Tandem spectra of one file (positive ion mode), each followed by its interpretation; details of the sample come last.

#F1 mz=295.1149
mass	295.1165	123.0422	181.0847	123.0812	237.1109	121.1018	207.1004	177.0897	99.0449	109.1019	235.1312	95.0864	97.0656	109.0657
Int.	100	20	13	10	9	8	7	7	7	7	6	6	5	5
ann	C13H20NaO6+ (precursor)	C5H8NaO2+	C8H14NaO3+	-	C11H18NaO4+ (C2H2O2 lost)	C9H13+	C10H16NaO3+ (C3H4O3 lost)	C9H14NaO2+	C5H7O2+	C8H13+	-	C7H11+	C6H9O+	C7H9O+
Interpretation: Best ion formula, uncertain: C13H20NaO6+. Confidence 0.70. Observed at 276 s.

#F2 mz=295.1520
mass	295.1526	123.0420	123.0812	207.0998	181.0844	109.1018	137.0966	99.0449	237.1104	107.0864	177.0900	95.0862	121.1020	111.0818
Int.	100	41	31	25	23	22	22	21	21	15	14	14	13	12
ann	C12H19N6O3+ (precursor)	-	-	C8H11N6O+ (C4H8O2 lost)	C6H9N6O+	C8H13+	-	C5H7O2+	C9H13N6O2+ (C3H6O lost)	C8H11+	C9H11N3O+•	C7H11+	-	-
Interpretation: Best ion formula, uncertain: C12H19N6O3+. This spectrum alone may not be enough to confirm it. Confidence 0.59. Observed at 282 s.
Chance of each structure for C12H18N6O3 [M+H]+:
- Puromycin aminonucleoside, CN(C)c1ncnc2c1ncn2C1OC(CO)C(N)C1O, p=44%
- CN(C)c1ncnc2c1ncn2C1OC(CO)C(O)C1N, p=3%
- not listed, p=53%

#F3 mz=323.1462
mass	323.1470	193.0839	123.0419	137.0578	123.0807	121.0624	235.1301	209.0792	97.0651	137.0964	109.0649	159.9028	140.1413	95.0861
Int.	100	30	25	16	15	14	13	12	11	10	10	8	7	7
ann	C15H24NaO6+ (precursor)	C9H14NaO3+	C5H8NaO2+	C6H10NaO2+	-	C6H10NaO+	C12H20NaO3+ (C3H4O3 lost)	C9H14NaO4+	C6H9O+	C9H13O+	C7H9O+	-	-	C7H11+
Interpretation: Best ion formula, uncertain: C15H24NaO6+. This scan alone may not settle the call. Confidence 0.79. Observed at 283 s.

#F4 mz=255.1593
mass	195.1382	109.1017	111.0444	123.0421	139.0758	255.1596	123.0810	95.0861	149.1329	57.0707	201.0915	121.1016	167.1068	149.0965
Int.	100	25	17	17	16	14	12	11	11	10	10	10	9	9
ann	C12H19O2+ (C2H4O2 lost)	C8H13+	C6H7O2+	-	C8H11O2+	C14H23O4+ (precursor)	-	C7H11+	C11H17+	C4H9+	-	C9H13+	C10H15O2+ (C4H8O2 lost)	C10H13O+
Interpretation: Likely formula C14H22O4 ([M+H]+, ion C14H23O4+). Confidence 0.84. Observed at 284 s.

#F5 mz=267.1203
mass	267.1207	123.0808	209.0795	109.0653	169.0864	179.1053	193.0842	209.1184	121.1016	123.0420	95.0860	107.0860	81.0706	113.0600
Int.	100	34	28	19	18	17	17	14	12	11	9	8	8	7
ann	C12H20NaO5+ (precursor)	-	C9H14NaO4+ (C3H6O lost)	C7H9O+	C9H13O3+ (C3H7NaO2 lost)	C9H16NaO2+ (C3H4O3 lost)	C9H14NaO3+ (C3H6O2 lost)	C12H17O3+ (H3NaO2 lost)	C9H13+	C5H8NaO2+	C7H11+	C8H11+	C6H9+	C6H9O2+
Interpretation: Likely formula C12H20O5 ([M+Na]+, ion C12H20NaO5+). Confidence 0.79. Observed at 286 s.

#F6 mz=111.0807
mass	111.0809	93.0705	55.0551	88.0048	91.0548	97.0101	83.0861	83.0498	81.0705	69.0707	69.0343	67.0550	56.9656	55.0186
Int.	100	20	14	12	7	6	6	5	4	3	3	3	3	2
ann	C7H11O+ (precursor)	C7H9+ (H2O lost)	C4H7+ (C3H4O lost)	-	-	-	C6H11+ (CO lost)	C5H7O+ (C2H4 lost)	C6H9+ (CH2O lost)	C5H9+ (C2H2O lost)	C4H5O+ (C3H6 lost)	C5H7+ (C2H4O lost)	-	C3H3O+ (C4H8 lost)
Interpretation: Likely formula C7H10O ([M+H]+, ion C7H11O+). Confidence 0.83. Observed at 292 s.
Chance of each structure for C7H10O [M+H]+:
- 3-cyclohexene-1-carboxaldehyde, O=CC1CC=CCC1, p=19%
- not listed, p=81%

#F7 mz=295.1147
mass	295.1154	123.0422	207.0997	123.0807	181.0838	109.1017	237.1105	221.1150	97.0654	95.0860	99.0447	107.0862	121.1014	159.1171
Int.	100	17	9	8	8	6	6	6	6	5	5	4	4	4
ann	C13H20NaO6+ (precursor)	C5H8NaO2+	C10H16NaO3+ (C3H4O3 lost)	-	C8H14NaO3+	C8H13+	C11H18NaO4+ (C2H2O2 lost)	C11H18NaO3+ (C2H2O3 lost)	C6H9O+	C7H11+	C5H7O2+	C8H11+	C9H13+	C12H15+
Interpretation: Best ion formula, uncertain: C13H20NaO6+. Confidence 0.70. Observed at 296 s.

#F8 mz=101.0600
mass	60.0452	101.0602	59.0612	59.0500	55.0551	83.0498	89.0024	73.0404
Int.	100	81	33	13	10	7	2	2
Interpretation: Composition C5H9O2+; not identified further. May be an in-source fragment. Much of the strong signal is not assigned to this ion. Observed at 297 s.

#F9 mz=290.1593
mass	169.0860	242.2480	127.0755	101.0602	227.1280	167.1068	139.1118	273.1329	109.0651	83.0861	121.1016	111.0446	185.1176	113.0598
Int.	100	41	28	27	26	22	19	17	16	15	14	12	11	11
ann	C9H13O3+	-	C7H11O2+	C5H9O2+	C12H19O4+ (CH5NO2 lost)	C10H15O2+	C9H15O+	-	C7H9O+	C6H11+	C9H13+	C6H7O2+	C10H17O3+	C6H9O2+
Interpretation: Likely formula C13H20O6 ([M+NH4]+, ion C13H24NO6+). Confidence 0.89. Observed at 302 s.
Chance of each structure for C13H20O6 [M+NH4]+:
- 6,8-dioxotridecanedioic acid, O=C(O)CCCCC(=O)CC(=O)CCCCC(=O)O, p=5%
- CCC1CC(=O)OC(C)CC(=O)OC(C)CC(=O)O1, p=3%
- CC(C)(CC(=O)CC(=O)CC(C)(C)C(=O)O)C(=O)O (in silico), p=3%
- not listed, p=89%

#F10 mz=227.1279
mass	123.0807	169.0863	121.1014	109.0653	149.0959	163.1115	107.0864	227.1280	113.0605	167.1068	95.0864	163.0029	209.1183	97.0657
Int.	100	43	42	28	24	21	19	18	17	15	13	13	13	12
ann	-	C9H13O3+ (C3H6O lost)	C9H13+	C7H9O+	C10H13O+ (C2H6O3 lost)	C11H15O+ (CH2O2 + H2O lost)	C8H11+	C12H19O4+ (precursor)	C6H9O2+	C10H15O2+ (C2H4O2 lost)	C7H11+	-	C12H17O3+ (H2O lost)	C6H9O+
Interpretation: Likely formula C12H18O4 ([M+H]+, ion C12H19O4+). Confidence 0.74. Observed at 306 s.

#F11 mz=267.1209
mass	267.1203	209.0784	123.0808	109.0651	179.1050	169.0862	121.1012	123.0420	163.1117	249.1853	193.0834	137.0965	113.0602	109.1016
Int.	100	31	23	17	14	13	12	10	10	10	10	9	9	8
ann	C12H20NaO5+ (precursor)	C9H14NaO4+ (C3H6O lost)	-	C7H9O+	C9H16NaO2+ (C3H4O3 lost)	C9H13O3+ (C3H7NaO2 lost)	C9H13+	C5H8NaO2+	C11H15O+	-	C9H14NaO3+ (C3H6O2 lost)	C9H13O+	C6H9O2+	C8H13+
Interpretation: Likely formula C12H20O5 ([M+Na]+, ion C12H20NaO5+). Confidence 0.79. Observed at 308 s.

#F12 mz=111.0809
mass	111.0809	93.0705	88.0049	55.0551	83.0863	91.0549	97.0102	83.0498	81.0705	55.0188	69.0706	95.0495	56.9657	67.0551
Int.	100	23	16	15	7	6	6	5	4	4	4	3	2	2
ann	C7H11O+ (precursor)	C7H9+ (H2O lost)	-	C4H7+ (C3H4O lost)	C6H11+ (CO lost)	-	-	C5H7O+ (C2H4 lost)	C6H9+ (CH2O lost)	C3H3O+ (C4H8 lost)	C5H9+ (C2H2O lost)	C6H7O+ (CH4 lost)	-	C5H7+ (C2H4O lost)
Interpretation: Likely formula C7H10O ([M+H]+, ion C7H11O+). Confidence 0.83. Observed at 313 s.
Chance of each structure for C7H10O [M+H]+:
- 3-cyclohexene-1-carboxaldehyde, O=CC1CC=CCC1, p=36%
- not listed, p=64%

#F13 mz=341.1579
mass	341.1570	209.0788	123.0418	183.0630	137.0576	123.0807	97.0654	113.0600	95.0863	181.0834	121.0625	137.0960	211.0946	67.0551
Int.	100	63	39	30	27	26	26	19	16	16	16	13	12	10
ann	C15H26NaO7+ (precursor)	C9H14NaO4+	C5H8NaO2+	C7H12NaO4+	C6H10NaO2+	-	C6H9O+	C6H9O2+	C7H11+	C8H14NaO3+	C6H10NaO+	C9H13O+	C9H16NaO4+	C5H7+
Interpretation: Likely formula C15H26O7 ([M+Na]+, ion C15H26NaO7+). Confidence 0.78. Observed at 322 s.

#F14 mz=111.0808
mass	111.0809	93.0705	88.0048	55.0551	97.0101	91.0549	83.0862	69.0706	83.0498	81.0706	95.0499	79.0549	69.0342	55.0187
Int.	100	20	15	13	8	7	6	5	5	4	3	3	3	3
ann	C7H11O+ (precursor)	C7H9+ (H2O lost)	-	C4H7+ (C3H4O lost)	-	-	C6H11+ (CO lost)	C5H9+ (C2H2O lost)	C5H7O+ (C2H4 lost)	C6H9+ (CH2O lost)	C6H7O+ (CH4 lost)	C6H7+ (CH4O lost)	C4H5O+ (C3H6 lost)	C3H3O+ (C4H8 lost)
Interpretation: Likely formula C7H10O ([M+H]+, ion C7H11O+). Confidence 0.83. Observed at 333 s.
Chance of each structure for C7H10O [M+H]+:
- 3-cyclohexene-1-carboxaldehyde, O=CC1CC=CCC1, p=36%
- not listed, p=64%

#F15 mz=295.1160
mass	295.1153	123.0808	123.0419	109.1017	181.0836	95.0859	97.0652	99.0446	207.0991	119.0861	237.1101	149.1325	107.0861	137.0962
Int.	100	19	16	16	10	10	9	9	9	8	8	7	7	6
ann	C13H20NaO6+ (precursor)	-	C5H8NaO2+	C8H13+	C8H14NaO3+	C7H11+	C6H9O+	C5H7O2+	C10H16NaO3+ (C3H4O3 lost)	C9H11+	C11H18NaO4+ (C2H2O2 lost)	C11H17+	C8H11+	C9H13O+
Interpretation: Best ion formula, uncertain: C13H20NaO6+. Confidence 0.76. Observed at 337 s.

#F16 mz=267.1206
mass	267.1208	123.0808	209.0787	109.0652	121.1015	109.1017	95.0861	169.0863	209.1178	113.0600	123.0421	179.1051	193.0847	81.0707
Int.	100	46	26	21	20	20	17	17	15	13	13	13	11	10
ann	C12H20NaO5+ (precursor)	-	C9H14NaO4+ (C3H6O lost)	C7H9O+	C9H13+	C8H13+	C7H11+	C9H13O3+ (C3H7NaO2 lost)	C12H17O3+ (H3NaO2 lost)	C6H9O2+	C5H8NaO2+	C9H16NaO2+ (C3H4O3 lost)	C9H14NaO3+ (C3H6O2 lost)	C6H9+
Interpretation: Likely formula C12H20O5 ([M+Na]+, ion C12H20NaO5+). Confidence 0.80. Observed at 349 s.

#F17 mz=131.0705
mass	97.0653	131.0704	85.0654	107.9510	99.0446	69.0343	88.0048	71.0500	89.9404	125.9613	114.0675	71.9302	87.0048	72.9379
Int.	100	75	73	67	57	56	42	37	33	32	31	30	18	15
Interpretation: Likely formula C6H10O3 ([M+H]+, ion C6H11O3+). Observed at 354 s.

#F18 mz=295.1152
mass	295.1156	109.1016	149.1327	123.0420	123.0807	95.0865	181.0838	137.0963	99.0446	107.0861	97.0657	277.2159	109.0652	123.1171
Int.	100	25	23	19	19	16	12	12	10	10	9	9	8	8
ann	C13H20NaO6+ (precursor)	C8H13+	C11H17+	C5H8NaO2+	-	C7H11+	C8H14NaO3+	C9H13O+	C5H7O2+	C8H11+	C6H9O+	-	C7H9O+	C9H15+
Interpretation: Best ion formula, uncertain: C13H20NaO6+. Confidence 0.76. Observed at 358 s.

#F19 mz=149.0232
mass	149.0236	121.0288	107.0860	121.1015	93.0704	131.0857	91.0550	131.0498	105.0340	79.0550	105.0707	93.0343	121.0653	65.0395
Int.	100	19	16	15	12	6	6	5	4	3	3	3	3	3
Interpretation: Composition C8H5O3+; not identified further. Observed at 358 s.

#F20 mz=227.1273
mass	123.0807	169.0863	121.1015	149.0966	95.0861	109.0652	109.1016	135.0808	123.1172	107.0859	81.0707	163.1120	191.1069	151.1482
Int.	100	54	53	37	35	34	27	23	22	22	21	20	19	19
ann	-	C9H13O3+ (C3H6O lost)	C9H13+	C10H13O+ (C2H6O3 lost)	C7H11+	C7H9O+	C8H13+	C9H11O+ (C3H8O3 lost)	C9H15+	C8H11+	C6H9+	C11H15O+ (CH2O2 + H2O lost)	C12H15O2+ (2 H2O lost)	-
Interpretation: Likely formula C12H18O4 ([M+H]+, ion C12H19O4+). Confidence 0.75. Observed at 361 s.

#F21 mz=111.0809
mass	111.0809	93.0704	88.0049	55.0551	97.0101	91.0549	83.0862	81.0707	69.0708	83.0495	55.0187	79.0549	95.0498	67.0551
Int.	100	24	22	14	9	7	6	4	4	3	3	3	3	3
ann	C7H11O+ (precursor)	C7H9+ (H2O lost)	-	C4H7+ (C3H4O lost)	-	-	C6H11+ (CO lost)	C6H9+ (CH2O lost)	C5H9+ (C2H2O lost)	C5H7O+ (C2H4 lost)	C3H3O+ (C4H8 lost)	C6H7+ (CH4O lost)	C6H7O+ (CH4 lost)	C5H7+ (C2H4O lost)
Interpretation: Likely formula C7H10O ([M+H]+, ion C7H11O+). Confidence 0.84. Observed at 363 s.
Chance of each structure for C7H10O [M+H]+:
- 3-cyclohexene-1-carboxaldehyde, O=CC1CC=CCC1, p=36%
- not listed, p=64%

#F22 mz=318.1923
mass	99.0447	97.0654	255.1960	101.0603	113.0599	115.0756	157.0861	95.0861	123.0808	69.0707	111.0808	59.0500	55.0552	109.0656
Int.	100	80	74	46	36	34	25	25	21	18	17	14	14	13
ann	C5H7O2+	C6H9O+	-	C5H9O2+	C6H9O2+	C6H11O2+	C8H13O3+	C7H11+	-	C5H9+	C7H11O+	C3H7O+	C4H7+	C7H9O+
Interpretation: Likely formula C15H24O6 ([M+NH4]+, ion C15H28NO6+). Confidence 0.87. Observed at 364 s.

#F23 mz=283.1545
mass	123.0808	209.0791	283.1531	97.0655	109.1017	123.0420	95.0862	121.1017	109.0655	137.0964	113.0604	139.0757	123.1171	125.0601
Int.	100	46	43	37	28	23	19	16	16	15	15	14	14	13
ann	-	-	C15H23O5+ (precursor)	C6H9O+	C8H13+	-	C7H11+	C9H13+	C7H9O+	C9H13O+	C6H9O2+	C8H11O2+	C9H15+	C7H9O2+
Interpretation: Likely formula C15H22O5 ([M+H]+, ion C15H23O5+). Confidence 0.73. Observed at 365 s.
Chance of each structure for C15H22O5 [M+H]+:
- artemisinin, CC1CCC2C(C)C(=O)OC3OC4(C)CCC1C32OO4, p=34%
- CC(C=CC1(O)C2(C)COC1(C)CC(O)C2)=CC(=O)O, p=9%
- CC1CCC23OOC(C)(O2)C2OC3(C1)C(C)C(=O)C2C, p=5%
- not listed, p=52%

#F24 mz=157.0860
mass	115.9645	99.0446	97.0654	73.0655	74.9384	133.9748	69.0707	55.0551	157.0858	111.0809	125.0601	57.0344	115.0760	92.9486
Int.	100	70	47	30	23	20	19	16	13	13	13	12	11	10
ann	-	C5H7O2+ (C3H6O lost)	C6H9O+ (C2H4O2 lost)	C4H9O+ (C4H4O2 lost)	-	-	C5H9+ (C3H4O3 lost)	C4H7+	C8H13O3+ (precursor)	C7H11O+ (CH2O2 lost)	C7H9O2+ (CH4O lost)	C3H5O+	C6H11O2+ (C2H2O lost)	-
Interpretation: Composition C8H13O3+; not identified further. Confidence 0.99. Observed at 367 s.
Chance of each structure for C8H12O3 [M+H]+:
- 4-hydroxy-6-methoxyhepta-3,5-dien-2-one, COC(C)=CC(O)=CC(C)=O, p=30%
- not listed, p=70%

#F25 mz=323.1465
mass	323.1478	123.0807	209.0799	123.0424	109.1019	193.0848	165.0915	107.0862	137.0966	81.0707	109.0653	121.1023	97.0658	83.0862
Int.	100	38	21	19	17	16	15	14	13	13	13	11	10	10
ann	C15H24NaO6+ (precursor)	-	C9H14NaO4+	C5H8NaO2+	C8H13+	C9H14NaO3+	C10H13O2+	C8H11+	C9H13O+	C6H9+	C7H9O+	C9H13+	C6H9O+	C6H11+
Interpretation: Likely formula C15H24O6 ([M+Na]+, ion C15H24NaO6+). Confidence 0.79. Observed at 368 s.
Chance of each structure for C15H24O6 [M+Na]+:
- C=C(C)C1(O)C2OC(C)(C)OC2COC12COC(C)(C)O2, p=6%
- C=CCOC1C(C2COC(C)(C)O2)OC2OC(C)(C)OC21, p=4%
- not listed, p=90%

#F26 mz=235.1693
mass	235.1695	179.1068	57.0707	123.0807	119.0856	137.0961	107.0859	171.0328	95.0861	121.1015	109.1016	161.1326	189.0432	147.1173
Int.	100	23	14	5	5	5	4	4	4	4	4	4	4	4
ann	C15H23O2+ (precursor)	C11H15O2+ (C4H8 lost)	C4H9+	-	C9H11+	C9H13O+ (C6H10O lost)	C8H11+	-	C7H11+	C9H13+	C8H13+	C12H17+ (C3H6O2 lost)	-	C11H15+ (C4H8O2 lost)
Interpretation: Likely formula C15H22O2 ([M+H]+, ion C15H23O2+). Confidence 0.74. Observed at 376 s.
Chance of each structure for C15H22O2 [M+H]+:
- 3,5-Ditert-butyl-4-hydroxybenzaldehyde, CC(C)(C)c1cc(C=O)cc(C(C)(C)C)c1O, p=9%
- 3,5-Di-tert-butylsalicylaldehyde, CC(C)(C)c1cc(C=O)c(O)c(C(C)(C)C)c1, p=5%
- not listed, p=86%

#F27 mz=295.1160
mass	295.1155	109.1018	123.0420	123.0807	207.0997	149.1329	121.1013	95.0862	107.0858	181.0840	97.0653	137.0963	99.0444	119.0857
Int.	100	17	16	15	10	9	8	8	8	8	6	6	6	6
ann	C13H20NaO6+ (precursor)	C8H13+	C5H8NaO2+	-	C10H16NaO3+ (C3H4O3 lost)	C11H17+	C9H13+	C7H11+	C8H11+	C8H14NaO3+	C6H9O+	C9H13O+	C5H7O2+	C9H11+
Interpretation: Best ion formula, uncertain: C13H20NaO6+. Confidence 0.76. Observed at 379 s.

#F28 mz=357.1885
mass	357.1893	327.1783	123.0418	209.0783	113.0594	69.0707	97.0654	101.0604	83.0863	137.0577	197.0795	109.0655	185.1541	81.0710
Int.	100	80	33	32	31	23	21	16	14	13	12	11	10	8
ann	C16H30NaO7+ (precursor)	C15H28NaO6+ (CH2O lost)	C5H8NaO2+	C9H14NaO4+	C6H9O2+	C5H9+	C6H9O+	C5H9O2+	C6H11+	C6H10NaO2+	C8H14NaO4+	C7H9O+	C11H21O2+	C6H9+
Interpretation: Best ion formula, uncertain: C16H30NaO7+. This ion alone may not settle the call. Confidence 0.78. Observed at 380 s.

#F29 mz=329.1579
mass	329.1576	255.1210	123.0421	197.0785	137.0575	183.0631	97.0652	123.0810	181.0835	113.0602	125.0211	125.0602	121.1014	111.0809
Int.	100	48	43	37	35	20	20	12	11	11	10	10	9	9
ann	C14H26NaO7+ (precursor)	C11H20NaO5+ (C3H6O2 lost)	C5H8NaO2+	C8H14NaO4+	C6H10NaO2+	C7H12NaO4+	C6H9O+	-	C8H14NaO3+	C6H9O2+	C4H6NaO3+	C7H9O2+	C9H13+	C7H11O+
Interpretation: Likely formula C14H26O7 ([M+Na]+, ion C14H26NaO7+). Confidence 0.80. Observed at 380 s.

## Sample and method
Mass spectrometer: Q Exactive
Preparation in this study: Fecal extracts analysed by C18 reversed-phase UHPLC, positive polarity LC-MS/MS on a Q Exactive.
Sample: method: C18 RP-UHPLC, positive LC-MS/MS, Q Exactive; run type: standard; material: standard mix
Data set: SEED - Hyperbaric Follow-Up Nov 2020
